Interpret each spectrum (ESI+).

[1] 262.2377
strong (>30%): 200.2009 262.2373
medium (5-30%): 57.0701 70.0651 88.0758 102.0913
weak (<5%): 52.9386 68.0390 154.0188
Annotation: Tentatively 2-[2-(2-hydroxyethoxy)ethyl-octylamino]ethanol, CCCCCCCCN(CCO)CCOCCO (C14H31NO3, [M+H]+). Likely class: Organonitrogen compounds. RT 283 s.
Structure candidates for C14H31NO3 [M+H]+, most likely first: 2-[2-(2-hydroxyethoxy)ethyl-octylamino]ethanol, CCCCCCCCN(CCO)CCOCCO, p=0.69 | not listed, p=0.31
Annotated peaks: 262.2373: C14H32NO3+ (precursor) | 200.2009: C12H26NO+ | 102.0913: C5H12NO+ | 88.0758: C4H10NO+ | 70.0651: C4H8N+ | 57.0701: C4H9+

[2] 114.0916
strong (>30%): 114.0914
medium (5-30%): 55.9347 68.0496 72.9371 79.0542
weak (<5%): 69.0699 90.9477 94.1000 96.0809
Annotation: C6H12NO+; most likely C6H11NO as [M+H]+. No structure assigned. RT 194 s.

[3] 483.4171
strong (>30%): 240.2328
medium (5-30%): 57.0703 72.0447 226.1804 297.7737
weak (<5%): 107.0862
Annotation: Small ions: 72.0447 C3H6NO+, 57.0703 C4H9+. Ranked ion formulas (unconfirmed): C28H55N2O4+, score 0.38. RT 511 s.

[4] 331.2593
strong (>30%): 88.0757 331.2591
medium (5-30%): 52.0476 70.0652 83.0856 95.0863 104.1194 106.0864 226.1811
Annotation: C17H35N2O4+; most likely C17H34N2O4 as [M+H]+. No structure assigned. RT 277 s.
Annotated peaks: 331.2591: C17H35N2O4+ (precursor) | 226.1811: C13H24NO2+ | 106.0864: C4H12NO2+ | 95.0863: C7H11+ | 88.0757: C4H10NO+ | 83.0856: C6H11+ | 70.0652: C4H8N+

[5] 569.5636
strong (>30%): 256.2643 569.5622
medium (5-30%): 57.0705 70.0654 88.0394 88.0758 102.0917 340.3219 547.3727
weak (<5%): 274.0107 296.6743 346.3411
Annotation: Small ions: 102.0917 C5H12NO+, 88.0758 C4H10NO+, 88.0394 C3H6NO2+, 70.0654 C4H8N+. Ranked ion formulas (unconfirmed): C35H73N2O3+, score 0.21. RT 506 s.

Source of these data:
Instrument: Q Exactive
Run type: blank
Study: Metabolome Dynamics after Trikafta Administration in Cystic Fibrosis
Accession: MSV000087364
